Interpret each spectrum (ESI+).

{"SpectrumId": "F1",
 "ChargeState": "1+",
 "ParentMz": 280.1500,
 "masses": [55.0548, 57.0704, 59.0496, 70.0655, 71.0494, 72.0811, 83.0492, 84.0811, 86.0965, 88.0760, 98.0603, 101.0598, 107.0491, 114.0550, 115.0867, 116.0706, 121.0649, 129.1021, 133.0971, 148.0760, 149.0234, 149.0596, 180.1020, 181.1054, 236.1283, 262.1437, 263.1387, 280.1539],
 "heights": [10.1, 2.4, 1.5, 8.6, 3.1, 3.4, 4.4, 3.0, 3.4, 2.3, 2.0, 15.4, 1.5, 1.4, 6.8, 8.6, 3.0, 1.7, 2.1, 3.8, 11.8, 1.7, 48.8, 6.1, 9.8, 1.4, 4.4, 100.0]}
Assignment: By mass alone: 116.0706 C5H10NO2+, 115.0867 C5H11N2O+, 86.0965 C5H12N+, 84.0811 C5H10N+, 72.0811 C4H10N+, 70.0655 C4H8N+, 55.0548 C4H7+. Commonly read as 70.0655 (proline immonium), though other structures fit. RT = 111 s

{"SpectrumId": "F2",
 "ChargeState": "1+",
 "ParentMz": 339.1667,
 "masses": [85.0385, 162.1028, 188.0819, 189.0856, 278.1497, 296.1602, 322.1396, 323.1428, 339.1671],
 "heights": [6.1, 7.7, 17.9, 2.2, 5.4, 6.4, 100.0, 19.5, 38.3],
 "annotation": ["", "C9H12N3+ loss of C6H11NO5", "C10H10N3O+ loss of C5H13NO4", "", "C14H20N3O3+ loss of CH3NO2", "C14H22N3O4+ loss of HNCO", "C15H20N3O5+ loss of NH3", "", "C15H23N4O5+ precursor"]}
Assignment: C15H23N4O5+; most likely C15H22N4O5 as [M+H]+. No structure assigned. Estimated probability 0.71. RT = 113 s.
Candidates for C15H22N4O5 [M+H]+, with the chance of each: Cc1cc2nc(NC(N)=O)n(CC(O)C(O)C(O)CO)c2cc1C (in silico): 0.14; something else: 0.86

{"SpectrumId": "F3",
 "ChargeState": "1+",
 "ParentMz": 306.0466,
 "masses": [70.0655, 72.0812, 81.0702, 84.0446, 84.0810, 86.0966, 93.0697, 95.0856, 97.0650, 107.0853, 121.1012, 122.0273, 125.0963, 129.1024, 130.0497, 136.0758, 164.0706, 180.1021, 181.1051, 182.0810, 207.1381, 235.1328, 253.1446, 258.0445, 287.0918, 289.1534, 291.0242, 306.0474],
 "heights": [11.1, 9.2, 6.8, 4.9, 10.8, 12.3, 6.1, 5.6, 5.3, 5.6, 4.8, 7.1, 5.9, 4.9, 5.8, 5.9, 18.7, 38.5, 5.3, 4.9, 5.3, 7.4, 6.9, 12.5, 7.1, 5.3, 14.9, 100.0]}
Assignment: Candidate ion formulas, none certain: C11H16NO5S2+ (83% of fragment height). Neutral losses: CH4S to 258.0445. By mass alone: 130.0497 C5H8NO3+, 95.0856 C7H11+, 93.0697 C7H9+, 86.0966 C5H12N+, 84.0810 C5H10N+, 84.0446 C4H6NO+, 81.0702 C6H9+, 72.0812 C4H10N+, 70.0655 C4H8N+. Commonly read as 86.0966 (leucine or isoleucine immonium), 84.0810 (lysine or pipecolate immonium), 70.0655 (proline immonium), though other structures fit. RT = 115 s

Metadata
Source: Rattus norvegicus
MS platform: Q Exactive
Preparation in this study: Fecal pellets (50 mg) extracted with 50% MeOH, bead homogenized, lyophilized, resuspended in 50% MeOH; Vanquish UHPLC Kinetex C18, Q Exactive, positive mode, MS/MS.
Material: feces
Data set: ONR RatStudy
